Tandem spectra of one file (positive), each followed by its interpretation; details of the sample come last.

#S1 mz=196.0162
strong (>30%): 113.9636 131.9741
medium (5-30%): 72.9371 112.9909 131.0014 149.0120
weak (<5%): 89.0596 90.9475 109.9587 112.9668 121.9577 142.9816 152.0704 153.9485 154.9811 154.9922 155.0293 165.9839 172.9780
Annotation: Likely inorganic or metal-containing ion. Estimated probability 0.80. RT 167 s.

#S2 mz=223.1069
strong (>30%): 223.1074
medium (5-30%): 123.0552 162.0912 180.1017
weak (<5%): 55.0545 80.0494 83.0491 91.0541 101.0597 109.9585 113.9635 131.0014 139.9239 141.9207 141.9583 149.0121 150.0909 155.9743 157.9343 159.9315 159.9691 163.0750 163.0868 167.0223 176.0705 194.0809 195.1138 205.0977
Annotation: Likely 5-(3-carbamoylpyridin-1-ium-1-yl)pentanoic acid, NC(=O)c1ccc[n+](CCCCC(=O)O)c1 (C11H15N2O3, [M]+). Estimated probability 0.72. RT 170 s.
Fragment ions: 223.1074 = precursor; 205.0977 = C11H13N2O2+ (loss of H2O); 194.0809 = C10H12NO3+ (loss of CH3N); 180.1017 = C10H14NO2+ (loss of HNCO); 176.0705 = C10H10NO2+ (loss of CH5NO); 163.0750 = C10H11O2+ (loss of CH4N2O); 162.0912 = C10H12NO+ (loss of CH3NO2); 150.0909 = C9H12NO+ (loss of C2H3NO2); 123.0552 = C6H7N2O+; 101.0597 = C5H9O2+ (piece *CCCCC(=O)O); 91.0541 = C7H7+; 83.0491 = C5H7O+; 80.0494 = C5H6N+; 55.0545 = C4H7+
Possible structures for C11H15N2O3 [M]+ (probability): 5-(3-carbamoylpyridin-1-ium-1-yl)pentanoic acid, NC(=O)c1ccc[n+](CCCCC(=O)O)c1, p=0.72; other, p=0.28

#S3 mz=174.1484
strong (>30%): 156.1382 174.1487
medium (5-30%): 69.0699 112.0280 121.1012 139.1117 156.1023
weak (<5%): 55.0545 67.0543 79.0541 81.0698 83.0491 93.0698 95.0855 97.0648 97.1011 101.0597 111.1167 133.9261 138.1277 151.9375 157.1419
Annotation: Tentatively 9-aminononanoic acid, NCCCCCCCCC(=O)O (C9H19NO2, [M+H]+). Estimated probability 0.68. RT 172 s.
Fragment ions: 174.1487 = precursor; 156.1382 = C9H18NO+ (loss of H2O); 139.1117 = C9H15O+ (loss of H2O + NH3); 121.1012 = C9H13+ (loss of 2 H2O + NH3); 97.1011 = C7H13+ (loss of C2H7NO2); 69.0699 = C5H9+
Possible structures for C9H19NO2 [M+H]+ (probability): 9-aminononanoic acid, NCCCCCCCCC(=O)O, p=0.68; other, p=0.32

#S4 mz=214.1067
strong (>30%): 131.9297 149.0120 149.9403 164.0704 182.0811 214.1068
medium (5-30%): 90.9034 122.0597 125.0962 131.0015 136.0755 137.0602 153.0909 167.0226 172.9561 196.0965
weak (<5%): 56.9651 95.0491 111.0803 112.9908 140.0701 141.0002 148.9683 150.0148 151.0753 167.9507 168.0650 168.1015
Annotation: C10H16NO4+; most likely C10H15NO4 as [M+H]+. No structure assigned. Some main peaks are unassigned, so the spectrum may be mixed. RT 173 s.

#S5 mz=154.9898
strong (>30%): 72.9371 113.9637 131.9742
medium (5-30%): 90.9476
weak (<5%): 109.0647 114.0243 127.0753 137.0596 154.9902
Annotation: Likely inorganic or metal-containing ion. Estimated probability 0.80. RT 173 s.

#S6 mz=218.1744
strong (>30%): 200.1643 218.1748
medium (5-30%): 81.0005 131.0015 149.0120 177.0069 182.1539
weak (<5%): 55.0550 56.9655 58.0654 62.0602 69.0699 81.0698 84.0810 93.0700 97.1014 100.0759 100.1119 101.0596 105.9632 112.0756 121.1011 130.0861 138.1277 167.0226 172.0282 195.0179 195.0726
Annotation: Tentatively 9-(2-hydroxyethylamino)nonanoic acid, O=C(O)CCCCCCCCNCCO (C11H23NO3, [M+H]+). Estimated probability 0.51. RT 173 s.
Fragment ions: 218.1748 = precursor; 200.1643 = C11H22NO2+ (loss of H2O); 182.1539 = C11H20NO+ (loss of 2 H2O); 138.1277 = C9H16N+ (loss of C2H8O3); 121.1011 = C9H13+ (loss of C2H11NO3); 112.0756 = C6H10NO+; 101.0596 = C5H9O2+; 100.1119 = C6H14N+; 93.0700 = C7H9+; 62.0602 = C2H8NO+
Possible structures for C11H23NO3 [M+H]+ (probability): 9-(2-hydroxyethylamino)nonanoic acid, O=C(O)CCCCCCCCNCCO, p=0.51; 8-(3-hydroxypropylamino)octanoic acid, O=C(O)CCCCCCCNCCCO, p=0.03; 11-(hydroxyamino)undecanoic acid, O=C(O)CCCCCCCCCCNO, p=0.03; other, p=0.43

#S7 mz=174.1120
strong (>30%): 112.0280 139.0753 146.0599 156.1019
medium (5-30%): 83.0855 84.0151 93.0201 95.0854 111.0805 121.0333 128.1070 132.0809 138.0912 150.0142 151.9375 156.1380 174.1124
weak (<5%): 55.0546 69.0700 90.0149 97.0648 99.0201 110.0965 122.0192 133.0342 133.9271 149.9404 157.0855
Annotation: C8H16NO3+; most likely C8H15NO3 as [M+H]+. No structure assigned. Estimated probability 0.83. RT 174 s.
Fragment ions: 174.1124 = precursor; 157.0855 = C8H13O3+ (loss of NH3); 156.1019 = C8H14NO2+ (loss of H2O); 139.0753 = C8H11O2+ (loss of H2O + NH3); 138.0912 = C8H12NO+ (loss of 2 H2O); 128.1070 = C7H14NO+ (loss of CH2O2); 111.0805 = C7H11O+ (loss of CH5NO2); 95.0854 = C7H11+ (loss of CH5NO3); 83.0855 = C6H11+ (loss of C2H5NO3)

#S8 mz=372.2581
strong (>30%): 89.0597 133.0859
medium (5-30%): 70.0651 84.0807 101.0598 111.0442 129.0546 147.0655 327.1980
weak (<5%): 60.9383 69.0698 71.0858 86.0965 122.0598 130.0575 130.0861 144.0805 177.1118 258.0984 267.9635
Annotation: C16H38NO8+; most likely C16H34O8 as [M+NH4]+. No structure assigned. Class: Organooxygen compounds. A better scan would help confirm this. Estimated probability 0.91. RT 175 s.
Fragment ions: 177.1118 = C8H17O4+; 147.0655 = C6H11O4+; 133.0859 = C6H13O3+; 129.0546 = C6H9O3+; 111.0442 = C6H7O2+; 101.0598 = C5H9O2+; 89.0597 = C4H9O2+; 71.0858 = C5H11+
Possible structures for C16H34O8 [M+NH4]+ (probability): CCOCCOCCOCCOCCOCCOCCOCCO, p=0.29; other, p=0.71

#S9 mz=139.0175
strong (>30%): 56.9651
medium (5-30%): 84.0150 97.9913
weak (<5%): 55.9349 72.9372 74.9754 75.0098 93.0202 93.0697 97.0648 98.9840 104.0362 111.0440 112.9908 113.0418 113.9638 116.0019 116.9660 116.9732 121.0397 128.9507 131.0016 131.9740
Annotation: Reads as calcium adduct ion (CaC4H7N2O+). Estimated probability 0.92. RT 176 s.

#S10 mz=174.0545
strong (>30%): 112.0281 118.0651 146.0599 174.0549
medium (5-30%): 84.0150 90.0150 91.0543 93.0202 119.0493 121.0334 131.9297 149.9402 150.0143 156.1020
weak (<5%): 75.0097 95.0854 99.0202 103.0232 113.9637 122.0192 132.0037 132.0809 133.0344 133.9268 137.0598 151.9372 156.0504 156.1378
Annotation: Best ion formula, uncertain: C10H8NO2+. RT 176 s.

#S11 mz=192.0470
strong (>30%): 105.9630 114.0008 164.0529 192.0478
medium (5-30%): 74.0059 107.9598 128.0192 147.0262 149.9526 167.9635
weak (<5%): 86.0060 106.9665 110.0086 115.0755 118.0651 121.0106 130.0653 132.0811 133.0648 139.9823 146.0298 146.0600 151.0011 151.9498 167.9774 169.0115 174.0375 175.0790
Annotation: Best ion formula, uncertain: C10H10NOS+. This spectrum alone may not be enough to confirm it. Estimated probability 0.82. RT 177 s.
Fragment ions: 192.0478 = precursor; 164.0529 = C9H10NS+ (loss of CO); 147.0262 = C9H7S+ (loss of CH3NO); 146.0600 = C9H8NO+ (loss of CH2S); 114.0008 = C4H4NOS+ (loss of C6H6); 74.0059 = C2H4NS+

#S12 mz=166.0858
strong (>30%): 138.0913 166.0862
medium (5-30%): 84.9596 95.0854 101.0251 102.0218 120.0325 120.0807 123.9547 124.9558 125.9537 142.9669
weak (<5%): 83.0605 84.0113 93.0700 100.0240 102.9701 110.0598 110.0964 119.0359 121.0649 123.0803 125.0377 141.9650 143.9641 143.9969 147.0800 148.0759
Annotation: Best ion formula, uncertain: C9H12NO2+. Estimated probability 0.56. RT 178 s.
Fragment ions: 166.0862 = precursor; 138.0913 = C8H12NO+ (loss of CO); 121.0649 = C8H9O+ (loss of CH3NO); 120.0807 = C8H10N+ (loss of CH2O2); 95.0854 = C7H11+ (loss of C2HNO2); 93.0700 = C7H9+ (loss of C2H3NO2)

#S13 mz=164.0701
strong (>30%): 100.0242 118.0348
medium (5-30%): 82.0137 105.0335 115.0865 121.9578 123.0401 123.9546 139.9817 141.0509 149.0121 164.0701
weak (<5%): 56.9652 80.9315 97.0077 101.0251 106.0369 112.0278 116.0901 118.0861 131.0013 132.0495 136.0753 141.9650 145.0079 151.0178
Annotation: Best ion formula, uncertain: C9H10NO2+. Possibly formed in the source. Some main peaks are unassigned, so the spectrum may be mixed. RT 179 s.

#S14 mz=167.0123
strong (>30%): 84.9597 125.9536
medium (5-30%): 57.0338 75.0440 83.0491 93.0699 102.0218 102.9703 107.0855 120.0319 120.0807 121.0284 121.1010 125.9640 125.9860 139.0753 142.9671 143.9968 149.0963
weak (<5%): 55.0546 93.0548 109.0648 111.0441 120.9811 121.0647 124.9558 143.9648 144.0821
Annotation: Likely inorganic or metal-containing ion. A better scan would help confirm this. Estimated probability 0.78. RT 179 s.

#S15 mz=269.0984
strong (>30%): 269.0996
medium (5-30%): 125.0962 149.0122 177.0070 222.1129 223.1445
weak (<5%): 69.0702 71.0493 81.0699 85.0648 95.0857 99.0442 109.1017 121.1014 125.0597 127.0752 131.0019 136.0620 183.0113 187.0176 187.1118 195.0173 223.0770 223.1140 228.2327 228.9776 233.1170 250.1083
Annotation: Best ion formula, uncertain: C11H18NaO6+. This ion alone may not settle the call. RT 180 s.

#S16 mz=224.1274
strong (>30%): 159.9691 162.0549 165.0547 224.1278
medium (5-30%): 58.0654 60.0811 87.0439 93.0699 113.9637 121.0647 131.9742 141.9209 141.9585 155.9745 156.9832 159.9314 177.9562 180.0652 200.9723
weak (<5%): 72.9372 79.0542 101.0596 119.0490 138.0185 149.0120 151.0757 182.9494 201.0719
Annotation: Best ion formula, uncertain: C12H18NO3+. A better scan would help confirm this. RT 181 s.

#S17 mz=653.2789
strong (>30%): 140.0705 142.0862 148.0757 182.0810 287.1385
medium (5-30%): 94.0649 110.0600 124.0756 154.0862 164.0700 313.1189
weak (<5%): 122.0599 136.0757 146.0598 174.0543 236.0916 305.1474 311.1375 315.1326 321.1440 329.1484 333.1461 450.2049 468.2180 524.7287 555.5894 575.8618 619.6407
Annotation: Best ion formula, uncertain: C33H41N4O10+. Estimated probability 0.52. RT 181 s.
Fragment ions: 329.1484 = C18H21N2O4+; 321.1440 = C16H21N2O5+; 313.1189 = C17H17N2O4+; 287.1385 = C16H19N2O3+; 182.0810 = C9H12NO3+; 174.0543 = C10H8NO2+; 164.0700 = C9H10NO2+; 154.0862 = C8H12NO2+; 148.0757 = C9H10NO+; 142.0862 = C7H12NO2+; 140.0705 = C7H10NO2+; 124.0756 = C7H10NO+; 110.0600 = C6H8NO+; 94.0649 = C6H8N+

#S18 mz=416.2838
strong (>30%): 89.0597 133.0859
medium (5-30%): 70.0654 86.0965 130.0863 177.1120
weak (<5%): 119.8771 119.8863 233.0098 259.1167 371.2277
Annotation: C18H42NO9+; most likely C18H38O9 as [M+NH4]+. No structure assigned. Class: Organooxygen compounds. Estimated probability 0.81. RT 182 s.
Fragment ions: 371.2277 = C16H35O9+ (loss of C2H7N); 177.1120 = C8H17O4+; 133.0859 = C6H13O3+; 89.0597 = C4H9O2+
Possible structures for C18H38O9 [M+NH4]+ (probability): 3,6,9,12,15,18,21,24-octaoxahexacosan-1-ol, CCOCCOCCOCCOCCOCCOCCOCCOCCO, p=0.41; other, p=0.59

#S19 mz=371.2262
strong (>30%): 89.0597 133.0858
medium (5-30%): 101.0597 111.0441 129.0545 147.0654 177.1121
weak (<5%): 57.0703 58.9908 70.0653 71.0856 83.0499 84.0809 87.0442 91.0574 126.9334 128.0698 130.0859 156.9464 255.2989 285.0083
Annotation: Likely Octaethylene glycol, OCCOCCOCCOCCOCCOCCOCCOCCO (C16H34O9, [M+H]+). Estimated probability 0.85. RT 182 s.
Fragment ions: 177.1121 = C8H17O4+ (piece *CCOCCOCCOCCO); 147.0654 = C6H11O4+; 133.0858 = C6H13O3+ (piece *CCOCCOCCO); 129.0545 = C6H9O3+; 111.0441 = C6H7O2+; 101.0597 = C5H9O2+; 89.0597 = C4H9O2+ (piece *CCOCCO)
Possible structures for C16H34O9 [M+H]+ (probability): Octaethylene glycol, OCCOCCOCCOCCOCCOCCOCCOCCO, p=0.85; other, p=0.15

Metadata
Source: Equus quagga boehmi
Acquired on: Q Exactive
Study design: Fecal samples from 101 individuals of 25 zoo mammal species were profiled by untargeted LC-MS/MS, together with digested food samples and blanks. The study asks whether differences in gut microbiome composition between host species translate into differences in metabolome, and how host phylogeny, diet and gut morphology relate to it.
Extract: 50% methanol
Material: feces
Method: LC-MS/MS, Q Exactive, DDA
Study: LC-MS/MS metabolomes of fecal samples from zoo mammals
Keywords: Feces
